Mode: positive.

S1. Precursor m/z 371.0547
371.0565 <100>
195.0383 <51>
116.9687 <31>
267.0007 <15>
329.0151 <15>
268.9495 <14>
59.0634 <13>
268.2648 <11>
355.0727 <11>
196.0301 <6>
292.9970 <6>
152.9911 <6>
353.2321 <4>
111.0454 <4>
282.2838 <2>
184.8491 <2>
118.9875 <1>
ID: Reads as metal adduct ion. A better scan would help confirm this. Observed at 3.3 min.

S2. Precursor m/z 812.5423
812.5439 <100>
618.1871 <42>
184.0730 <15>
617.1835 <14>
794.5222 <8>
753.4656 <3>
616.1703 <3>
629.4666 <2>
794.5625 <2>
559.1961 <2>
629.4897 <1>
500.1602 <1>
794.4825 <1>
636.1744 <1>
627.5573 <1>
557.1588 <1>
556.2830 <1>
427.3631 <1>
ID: Ion formula C44H79NO10P+; adduct and structure open. Observed at 3.4 min.

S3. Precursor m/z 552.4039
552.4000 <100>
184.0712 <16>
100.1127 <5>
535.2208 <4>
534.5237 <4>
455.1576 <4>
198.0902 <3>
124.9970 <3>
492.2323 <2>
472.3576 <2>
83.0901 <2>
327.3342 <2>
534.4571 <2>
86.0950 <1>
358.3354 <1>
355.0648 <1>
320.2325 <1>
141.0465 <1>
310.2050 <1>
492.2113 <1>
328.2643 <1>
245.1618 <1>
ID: Ion formula probably C28H59NO7P+. Observed at 3.3 min.

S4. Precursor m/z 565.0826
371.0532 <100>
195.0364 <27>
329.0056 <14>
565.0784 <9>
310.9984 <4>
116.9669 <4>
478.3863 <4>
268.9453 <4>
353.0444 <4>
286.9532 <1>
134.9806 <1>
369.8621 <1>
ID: Tentative formulas, best first: C16H27N2O16P2+ 0.16. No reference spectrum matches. Observed at 3.5 min.

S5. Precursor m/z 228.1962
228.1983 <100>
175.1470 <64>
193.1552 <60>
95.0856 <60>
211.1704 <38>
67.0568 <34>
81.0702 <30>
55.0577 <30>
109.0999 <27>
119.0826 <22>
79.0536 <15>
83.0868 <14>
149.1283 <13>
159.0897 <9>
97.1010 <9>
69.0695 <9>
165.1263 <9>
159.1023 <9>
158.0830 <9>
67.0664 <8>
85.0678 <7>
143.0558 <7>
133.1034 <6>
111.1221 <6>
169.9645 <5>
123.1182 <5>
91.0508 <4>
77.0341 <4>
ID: Neutral losses: NH3 to 211.1704. Low-mass fragments fit 123.1182 C9H15+, 97.1010 C7H13+, 95.0856 C7H11+, 83.0868 C6H11+, 81.0702 C6H9+, 69.0695 C5H9+. Formula: undetermined. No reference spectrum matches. Observed at 3.4 min.

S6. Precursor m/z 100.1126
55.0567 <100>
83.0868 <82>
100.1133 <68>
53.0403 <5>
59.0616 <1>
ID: Ion formula C6H14N+; adduct and structure open. Observed at 3.4 min.

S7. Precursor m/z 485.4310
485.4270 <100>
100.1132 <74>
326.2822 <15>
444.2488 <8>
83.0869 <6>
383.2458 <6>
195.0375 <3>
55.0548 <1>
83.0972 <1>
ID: Low-mass fragments fit 100.1132 C6H14N+, 83.0869 C6H11+. Tentative formulas, best first: C28H57N2O4+ 0.49. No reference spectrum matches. Observed at 3.4 min.

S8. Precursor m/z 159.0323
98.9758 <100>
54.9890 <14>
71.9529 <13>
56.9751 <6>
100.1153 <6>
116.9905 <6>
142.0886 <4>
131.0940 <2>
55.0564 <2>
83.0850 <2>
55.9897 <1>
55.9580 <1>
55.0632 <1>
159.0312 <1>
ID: Reads as inorganic or metal-containing ion. Observed at 3.5 min.

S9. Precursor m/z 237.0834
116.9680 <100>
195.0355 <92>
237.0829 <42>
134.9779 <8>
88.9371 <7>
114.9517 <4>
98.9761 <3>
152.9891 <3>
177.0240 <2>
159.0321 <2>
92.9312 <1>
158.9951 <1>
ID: Probably not a sample metabolite as such: calcium adduct ion, CaC8H21O3S+. Observed at 3.4 min.

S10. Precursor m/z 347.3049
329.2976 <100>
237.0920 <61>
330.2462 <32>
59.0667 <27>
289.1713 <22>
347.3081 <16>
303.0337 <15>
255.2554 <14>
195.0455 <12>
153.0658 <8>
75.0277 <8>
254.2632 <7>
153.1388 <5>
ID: Neutral losses: H2O to 329.2976. Low-mass fragments fit 153.1388 C9H17N2+. Formula: undetermined. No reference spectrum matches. Observed at 3.3 min.

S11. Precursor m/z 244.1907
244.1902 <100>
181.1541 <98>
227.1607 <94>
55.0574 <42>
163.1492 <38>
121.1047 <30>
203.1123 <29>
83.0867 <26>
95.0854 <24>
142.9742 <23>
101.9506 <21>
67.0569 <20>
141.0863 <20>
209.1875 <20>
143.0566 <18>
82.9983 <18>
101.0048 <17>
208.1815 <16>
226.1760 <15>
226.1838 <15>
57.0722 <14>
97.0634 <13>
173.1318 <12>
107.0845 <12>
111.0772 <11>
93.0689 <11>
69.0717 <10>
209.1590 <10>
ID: Ion formula C13H26NO3+; adduct and structure open. A better scan would help confirm this. Observed at 3.4 min.

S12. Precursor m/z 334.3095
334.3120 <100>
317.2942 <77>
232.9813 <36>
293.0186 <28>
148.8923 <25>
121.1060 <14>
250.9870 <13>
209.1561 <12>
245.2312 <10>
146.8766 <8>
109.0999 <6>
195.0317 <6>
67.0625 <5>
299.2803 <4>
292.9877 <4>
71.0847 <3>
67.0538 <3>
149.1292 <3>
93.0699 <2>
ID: Ion formula C22H40NO+; adduct and structure open. A better scan would help confirm this. Some main peaks are unassigned, so the spectrum may be mixed. Observed at 3.5 min.

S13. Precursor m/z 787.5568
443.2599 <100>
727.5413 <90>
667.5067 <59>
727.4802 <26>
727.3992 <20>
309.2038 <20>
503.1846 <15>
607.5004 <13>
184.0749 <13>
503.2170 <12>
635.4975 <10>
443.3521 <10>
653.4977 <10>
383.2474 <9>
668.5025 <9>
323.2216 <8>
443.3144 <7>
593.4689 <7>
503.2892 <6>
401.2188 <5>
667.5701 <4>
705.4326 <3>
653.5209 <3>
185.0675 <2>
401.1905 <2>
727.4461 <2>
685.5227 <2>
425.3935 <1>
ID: Neutral losses: C2H4O2 to 727.5413, C6H12O6 to 607.5004. Formula: undetermined. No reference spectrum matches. Observed at 3.3 min.

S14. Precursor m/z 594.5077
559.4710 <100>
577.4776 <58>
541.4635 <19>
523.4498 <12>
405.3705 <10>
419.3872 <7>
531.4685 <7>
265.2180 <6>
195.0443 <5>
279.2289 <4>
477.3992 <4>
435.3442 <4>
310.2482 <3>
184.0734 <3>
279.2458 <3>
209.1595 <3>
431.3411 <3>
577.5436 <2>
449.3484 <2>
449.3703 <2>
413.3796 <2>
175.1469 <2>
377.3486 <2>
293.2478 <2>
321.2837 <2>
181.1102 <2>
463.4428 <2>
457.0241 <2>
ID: Likely formula C36H64O5 ([M+NH4]+, ion C36H68NO5+). Observed at 3.4 min.
Assigned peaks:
- 559.4710 = C36H63O4+ (H2O + NH3 lost)
- 541.4635 = C36H61O3+ (2 H2O + NH3 lost)
- 523.4498 = C36H59O2+ (H9NO3 lost)
- 419.3872 = C28H51O2+
- 405.3705 = C27H49O2+
- 265.2180 = C17H29O2+

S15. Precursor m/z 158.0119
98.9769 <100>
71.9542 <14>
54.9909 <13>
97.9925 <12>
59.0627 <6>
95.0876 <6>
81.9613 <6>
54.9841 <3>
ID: Reads as inorganic or metal-containing ion. Observed at 3.5 min.

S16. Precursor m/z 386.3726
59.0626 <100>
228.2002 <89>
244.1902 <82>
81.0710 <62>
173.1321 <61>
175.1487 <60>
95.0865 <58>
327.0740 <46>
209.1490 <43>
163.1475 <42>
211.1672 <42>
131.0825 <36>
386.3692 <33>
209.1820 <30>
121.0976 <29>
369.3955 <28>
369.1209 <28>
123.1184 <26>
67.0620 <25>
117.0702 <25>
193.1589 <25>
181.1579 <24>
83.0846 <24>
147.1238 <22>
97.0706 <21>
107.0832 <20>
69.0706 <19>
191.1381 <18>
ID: Low-mass fragments fit 147.1238 C5H15N4O+, 117.0702 C9H9+, 95.0865 C7H11+, 83.0846 C6H11+, 81.0710 C6H9+, 69.0706 C5H9+. Formula: undetermined. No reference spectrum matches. Observed at 3.4 min.

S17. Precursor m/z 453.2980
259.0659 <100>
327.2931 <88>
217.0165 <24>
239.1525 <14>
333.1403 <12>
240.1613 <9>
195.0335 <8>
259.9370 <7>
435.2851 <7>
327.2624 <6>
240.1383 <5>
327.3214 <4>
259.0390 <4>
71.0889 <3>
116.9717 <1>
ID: Ion formula probably C22H46O7P+. A better scan would help confirm this. Some main peaks are unassigned, so the spectrum may be mixed. Observed at 3.4 min.

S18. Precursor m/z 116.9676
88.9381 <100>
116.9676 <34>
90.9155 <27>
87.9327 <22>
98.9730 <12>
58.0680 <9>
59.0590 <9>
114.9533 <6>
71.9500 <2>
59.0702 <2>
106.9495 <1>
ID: Reads as inorganic or metal-containing ion. Observed at 3.3 min.

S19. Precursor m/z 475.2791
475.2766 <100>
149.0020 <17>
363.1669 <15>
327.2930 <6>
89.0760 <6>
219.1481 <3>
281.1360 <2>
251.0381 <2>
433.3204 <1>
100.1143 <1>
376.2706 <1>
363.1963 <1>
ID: Ion formula probably C22H45NaO7P+. This ion alone may not settle the call. Observed at 3.4 min.

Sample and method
Organism or sample type: Homo sapiens
Study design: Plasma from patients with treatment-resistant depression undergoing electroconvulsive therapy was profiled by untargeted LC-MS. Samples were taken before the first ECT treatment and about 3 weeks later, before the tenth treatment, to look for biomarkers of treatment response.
Time: baseline before first ECT
Clinical group: treatment-resistant depression
Treatment: electroconvulsive therapy
Material: blood plasma
Method: QTOF positive mode
Title: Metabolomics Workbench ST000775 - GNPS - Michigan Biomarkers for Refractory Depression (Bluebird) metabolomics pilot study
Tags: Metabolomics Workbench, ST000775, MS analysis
